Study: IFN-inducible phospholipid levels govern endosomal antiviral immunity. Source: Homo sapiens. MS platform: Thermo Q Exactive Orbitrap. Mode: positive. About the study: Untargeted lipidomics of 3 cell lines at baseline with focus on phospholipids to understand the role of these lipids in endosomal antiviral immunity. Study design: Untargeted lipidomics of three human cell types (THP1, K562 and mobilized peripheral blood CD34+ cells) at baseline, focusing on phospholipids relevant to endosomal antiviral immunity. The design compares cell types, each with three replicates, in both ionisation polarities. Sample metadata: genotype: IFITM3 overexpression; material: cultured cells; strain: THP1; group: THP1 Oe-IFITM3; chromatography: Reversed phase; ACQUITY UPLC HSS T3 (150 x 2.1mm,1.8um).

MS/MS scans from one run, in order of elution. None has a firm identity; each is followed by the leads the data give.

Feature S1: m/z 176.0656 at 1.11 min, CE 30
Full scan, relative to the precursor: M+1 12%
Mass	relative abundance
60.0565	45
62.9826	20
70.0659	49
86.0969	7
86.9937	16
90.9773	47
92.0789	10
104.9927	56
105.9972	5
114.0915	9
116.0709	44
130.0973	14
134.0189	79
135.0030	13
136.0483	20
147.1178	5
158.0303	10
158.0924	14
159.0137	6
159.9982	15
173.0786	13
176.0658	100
Losses from the precursor: C3H6 to 134.0189.

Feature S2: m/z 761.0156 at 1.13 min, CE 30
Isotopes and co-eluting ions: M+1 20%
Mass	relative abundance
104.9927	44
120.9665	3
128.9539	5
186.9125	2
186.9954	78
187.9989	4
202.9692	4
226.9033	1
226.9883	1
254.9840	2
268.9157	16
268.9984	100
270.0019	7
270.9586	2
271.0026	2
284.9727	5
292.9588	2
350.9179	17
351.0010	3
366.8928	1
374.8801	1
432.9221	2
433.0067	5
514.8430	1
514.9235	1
Likely salt cluster ion: C18H27O18Na10+.

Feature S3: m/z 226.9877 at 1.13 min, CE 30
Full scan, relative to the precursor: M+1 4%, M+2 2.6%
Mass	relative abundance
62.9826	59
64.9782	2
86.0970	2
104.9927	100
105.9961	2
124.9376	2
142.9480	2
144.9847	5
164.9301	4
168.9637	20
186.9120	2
Reads as inorganic or metal-containing ion.

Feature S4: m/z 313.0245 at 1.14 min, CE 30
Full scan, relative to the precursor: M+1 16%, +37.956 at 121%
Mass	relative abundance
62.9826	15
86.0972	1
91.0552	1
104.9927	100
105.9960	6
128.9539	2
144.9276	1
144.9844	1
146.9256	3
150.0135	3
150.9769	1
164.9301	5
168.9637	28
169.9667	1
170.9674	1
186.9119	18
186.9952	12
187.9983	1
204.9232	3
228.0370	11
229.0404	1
Reads as inorganic or metal-containing ion.

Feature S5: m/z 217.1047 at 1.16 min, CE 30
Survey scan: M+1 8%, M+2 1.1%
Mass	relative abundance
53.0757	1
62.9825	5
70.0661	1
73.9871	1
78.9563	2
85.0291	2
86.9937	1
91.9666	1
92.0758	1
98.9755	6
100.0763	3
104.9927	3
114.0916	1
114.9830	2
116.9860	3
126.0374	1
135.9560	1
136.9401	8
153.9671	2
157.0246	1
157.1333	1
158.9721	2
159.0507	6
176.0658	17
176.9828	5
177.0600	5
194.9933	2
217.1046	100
Low-mass fragments fit 114.0916 C6H12NO+, 100.0763 C5H10NO+.

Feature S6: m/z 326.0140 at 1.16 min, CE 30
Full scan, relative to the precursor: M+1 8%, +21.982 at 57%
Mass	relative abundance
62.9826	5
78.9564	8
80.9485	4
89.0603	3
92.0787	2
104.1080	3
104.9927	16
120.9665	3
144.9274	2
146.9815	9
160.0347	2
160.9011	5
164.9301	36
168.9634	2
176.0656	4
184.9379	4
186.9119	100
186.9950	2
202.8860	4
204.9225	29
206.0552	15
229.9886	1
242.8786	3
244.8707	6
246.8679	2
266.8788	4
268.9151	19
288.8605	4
Reads as inorganic or metal-containing ion.

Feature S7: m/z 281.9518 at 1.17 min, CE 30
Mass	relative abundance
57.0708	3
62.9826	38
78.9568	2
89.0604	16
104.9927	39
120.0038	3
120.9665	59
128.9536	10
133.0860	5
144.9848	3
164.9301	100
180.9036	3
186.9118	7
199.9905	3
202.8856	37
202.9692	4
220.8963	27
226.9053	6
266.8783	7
Reads as inorganic or metal-containing ion.

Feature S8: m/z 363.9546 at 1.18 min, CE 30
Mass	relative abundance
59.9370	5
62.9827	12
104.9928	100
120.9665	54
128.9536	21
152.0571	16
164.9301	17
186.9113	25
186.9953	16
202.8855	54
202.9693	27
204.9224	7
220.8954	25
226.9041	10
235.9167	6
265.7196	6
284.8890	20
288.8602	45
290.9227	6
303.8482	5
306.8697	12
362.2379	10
Reads as inorganic or metal-containing ion. The spectrum may be mixed.

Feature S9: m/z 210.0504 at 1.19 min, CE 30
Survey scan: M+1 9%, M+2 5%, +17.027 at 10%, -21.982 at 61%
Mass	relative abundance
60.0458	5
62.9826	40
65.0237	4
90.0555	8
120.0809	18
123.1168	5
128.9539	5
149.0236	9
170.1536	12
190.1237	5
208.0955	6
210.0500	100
Low-mass fragments fit 90.0555 C3H8NO2+.

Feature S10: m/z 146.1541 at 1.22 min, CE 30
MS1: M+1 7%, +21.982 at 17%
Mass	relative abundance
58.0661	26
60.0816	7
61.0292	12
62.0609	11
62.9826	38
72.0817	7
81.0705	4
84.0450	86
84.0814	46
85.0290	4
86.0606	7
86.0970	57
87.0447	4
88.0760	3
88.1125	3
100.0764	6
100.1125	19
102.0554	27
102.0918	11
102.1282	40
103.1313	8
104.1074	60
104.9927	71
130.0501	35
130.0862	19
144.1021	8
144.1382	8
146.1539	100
C8H20NO+; most likely C8H19NO as [M+H]+. No structure assigned.

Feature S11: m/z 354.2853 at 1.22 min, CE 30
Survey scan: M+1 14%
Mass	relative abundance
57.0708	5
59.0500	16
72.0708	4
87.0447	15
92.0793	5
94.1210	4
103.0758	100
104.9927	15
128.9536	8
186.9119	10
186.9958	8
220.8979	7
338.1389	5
C17H40NO6+; most likely C17H36O6 as [M+NH4]+. No structure assigned. This scan alone may not settle the call.
Fragment ions: 57.0708 C4H9+ | 59.0500 C3H7O+ | 87.0447 C4H7O2+ | 103.0758 C5H11O2+
Chance of each structure for C17H36O6 [M+NH4]+: CCCCOCCOCCOCOCCOCCOCCCC (0.38) | something else (0.62)

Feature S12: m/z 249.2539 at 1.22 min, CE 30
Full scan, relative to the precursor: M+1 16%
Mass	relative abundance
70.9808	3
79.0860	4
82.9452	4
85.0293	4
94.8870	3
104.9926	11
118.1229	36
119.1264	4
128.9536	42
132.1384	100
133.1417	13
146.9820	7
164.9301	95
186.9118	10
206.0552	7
Low-mass fragments fit 132.1384 C7H18NO+, 118.1229 C6H16NO+.

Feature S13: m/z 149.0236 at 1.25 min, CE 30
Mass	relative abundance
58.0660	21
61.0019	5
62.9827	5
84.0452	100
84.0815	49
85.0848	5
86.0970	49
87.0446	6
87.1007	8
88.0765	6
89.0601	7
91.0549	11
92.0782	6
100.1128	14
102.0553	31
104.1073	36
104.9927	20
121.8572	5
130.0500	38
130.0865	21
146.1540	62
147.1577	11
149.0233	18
Low-mass fragments fit 102.0553 C4H8NO2+, 87.0446 C4H7O2+, 84.0452 C4H6NO+. Possible markers: 84.0452 (glutamate or glutamine fragment). The spectrum may be mixed.

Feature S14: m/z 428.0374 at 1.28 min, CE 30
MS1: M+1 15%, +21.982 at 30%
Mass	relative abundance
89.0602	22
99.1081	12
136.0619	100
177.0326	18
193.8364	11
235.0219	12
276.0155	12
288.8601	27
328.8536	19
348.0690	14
Best ion formula, uncertain: C10H16N5O10P2+.
Fragment ions: 89.0602 C4H9O2+ | 276.0155 C4H12N3O7P2+
Chance of each structure for C10H15N5O10P2 [M+H]+: Adenosine 5'-diphosphate, Nc1ncnc2c1ncn2C1OC(COP(=O)(O)OP(=O)(O)O)C(O)C1O (0.36) | Nc1ncnc2c1ncn2C1OC(CO)C(OP(=O)(O)OP(=O)(O)O)C1O (0.04) | Adenosine 3',5'-diphosphate, Nc1ncnc2c1ncn2C1OC(COP(=O)(O)O)C(OP(=O)(O)O)C1O (0.03) | something else (0.57)

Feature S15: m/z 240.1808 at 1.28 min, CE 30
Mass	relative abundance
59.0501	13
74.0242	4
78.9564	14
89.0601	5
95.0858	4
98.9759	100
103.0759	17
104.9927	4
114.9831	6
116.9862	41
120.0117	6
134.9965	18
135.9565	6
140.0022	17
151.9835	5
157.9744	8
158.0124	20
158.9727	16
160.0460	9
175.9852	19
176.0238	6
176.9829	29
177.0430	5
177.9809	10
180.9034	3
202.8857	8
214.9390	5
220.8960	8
Composition C10H26NO5+; not identified further. Much of the strong signal is not assigned to this ion. The spectrum may be mixed.

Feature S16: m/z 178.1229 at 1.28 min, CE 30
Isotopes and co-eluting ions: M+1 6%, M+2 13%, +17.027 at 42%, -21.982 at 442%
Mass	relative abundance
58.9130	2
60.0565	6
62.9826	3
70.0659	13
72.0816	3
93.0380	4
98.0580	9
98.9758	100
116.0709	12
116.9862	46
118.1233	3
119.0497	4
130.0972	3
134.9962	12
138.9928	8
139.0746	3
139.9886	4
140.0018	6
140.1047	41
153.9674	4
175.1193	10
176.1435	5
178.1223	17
Low-mass fragments fit 70.0659 C4H8N+.

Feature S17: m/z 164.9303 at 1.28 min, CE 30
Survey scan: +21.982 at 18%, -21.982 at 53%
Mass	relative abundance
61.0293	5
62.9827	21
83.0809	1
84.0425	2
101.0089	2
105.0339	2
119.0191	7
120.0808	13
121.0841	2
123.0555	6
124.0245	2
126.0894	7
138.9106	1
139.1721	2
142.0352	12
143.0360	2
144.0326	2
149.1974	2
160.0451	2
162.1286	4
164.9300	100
No confident match or formula.

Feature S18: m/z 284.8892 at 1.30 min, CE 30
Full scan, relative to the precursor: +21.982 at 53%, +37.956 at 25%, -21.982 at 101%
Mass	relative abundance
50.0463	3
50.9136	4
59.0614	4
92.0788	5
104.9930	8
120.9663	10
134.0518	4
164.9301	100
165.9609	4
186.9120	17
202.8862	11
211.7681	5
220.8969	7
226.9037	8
Reads as inorganic or metal-containing ion.

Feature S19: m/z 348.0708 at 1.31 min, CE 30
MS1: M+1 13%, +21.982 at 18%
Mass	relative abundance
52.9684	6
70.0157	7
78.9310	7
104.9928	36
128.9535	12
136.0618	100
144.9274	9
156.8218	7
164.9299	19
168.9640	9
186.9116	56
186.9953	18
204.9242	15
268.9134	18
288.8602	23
Reads as inorganic or metal-containing ion.
